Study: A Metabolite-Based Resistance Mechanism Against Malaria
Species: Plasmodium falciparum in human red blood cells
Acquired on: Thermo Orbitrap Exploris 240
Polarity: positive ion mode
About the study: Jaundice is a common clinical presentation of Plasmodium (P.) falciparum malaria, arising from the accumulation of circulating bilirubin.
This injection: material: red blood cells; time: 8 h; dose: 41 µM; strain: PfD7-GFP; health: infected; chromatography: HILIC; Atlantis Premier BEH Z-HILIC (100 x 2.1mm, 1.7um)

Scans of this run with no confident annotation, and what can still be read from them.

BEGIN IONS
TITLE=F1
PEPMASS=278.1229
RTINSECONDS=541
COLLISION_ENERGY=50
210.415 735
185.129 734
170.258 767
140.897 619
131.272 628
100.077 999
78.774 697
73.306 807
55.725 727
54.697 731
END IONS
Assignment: Ion formula C11H20NO7+; adduct and structure open. This scan alone may not settle the call. Much of the strong signal is not assigned to this ion.

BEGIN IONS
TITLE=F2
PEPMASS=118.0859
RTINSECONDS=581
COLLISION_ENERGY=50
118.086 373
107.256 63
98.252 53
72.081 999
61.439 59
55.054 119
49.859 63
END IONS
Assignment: Ion formula C5H12NO2+; adduct and structure open. Class: Carboxylic acids and derivatives. Estimated probability 1.00.
Peak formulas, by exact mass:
  118.086 C5H12NO2+ precursor
  72.081 C4H10N+ loss of CH2O2
  55.054 C4H7+ loss of CH5NO2

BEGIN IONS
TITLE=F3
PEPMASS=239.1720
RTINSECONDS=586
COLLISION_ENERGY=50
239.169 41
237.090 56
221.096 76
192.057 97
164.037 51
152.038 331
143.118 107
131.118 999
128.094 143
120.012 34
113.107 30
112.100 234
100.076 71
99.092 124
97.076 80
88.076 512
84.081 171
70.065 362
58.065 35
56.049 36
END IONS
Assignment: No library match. No confident formula. Low-mass fragments fit 143.118 C7H15N2O+, 131.118 C6H15N2O+, 100.076 C5H10NO+, 99.092 C5H11N2+, 88.076 C4H10NO+, 84.081 C5H10N+, 70.065 C4H8N+. Possible markers: 84.081 (lysine or pipecolate immonium), 70.065 (proline immonium).

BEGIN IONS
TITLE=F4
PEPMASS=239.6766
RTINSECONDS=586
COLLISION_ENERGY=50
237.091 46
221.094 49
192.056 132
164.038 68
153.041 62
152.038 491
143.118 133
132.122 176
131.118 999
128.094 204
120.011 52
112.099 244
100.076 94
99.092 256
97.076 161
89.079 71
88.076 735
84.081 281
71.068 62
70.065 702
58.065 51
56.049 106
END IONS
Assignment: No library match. No confident formula.

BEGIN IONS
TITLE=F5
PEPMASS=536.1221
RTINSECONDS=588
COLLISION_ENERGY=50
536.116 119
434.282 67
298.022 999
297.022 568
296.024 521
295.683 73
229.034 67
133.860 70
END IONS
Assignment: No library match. Ranked ion formulas (unconfirmed): C24H26NO11S+ 0.17.

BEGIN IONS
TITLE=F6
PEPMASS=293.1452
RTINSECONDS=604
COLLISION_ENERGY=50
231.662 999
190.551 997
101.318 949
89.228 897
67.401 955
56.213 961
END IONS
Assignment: Ion formula probably C10H21N4O6+. Another ion of the same compound would help confirm this. Much of the strong signal is not assigned to this ion. The spectrum may be mixed.

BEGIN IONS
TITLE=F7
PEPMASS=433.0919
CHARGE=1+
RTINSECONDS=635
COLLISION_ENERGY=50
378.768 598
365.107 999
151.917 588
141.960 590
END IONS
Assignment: Reads as inorganic or metal-containing ion. Estimated probability 0.65.

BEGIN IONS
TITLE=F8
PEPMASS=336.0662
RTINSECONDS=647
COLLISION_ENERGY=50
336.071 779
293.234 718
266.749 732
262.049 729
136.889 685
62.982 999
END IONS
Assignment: Reads as inorganic or metal-containing ion. Estimated probability 0.65.
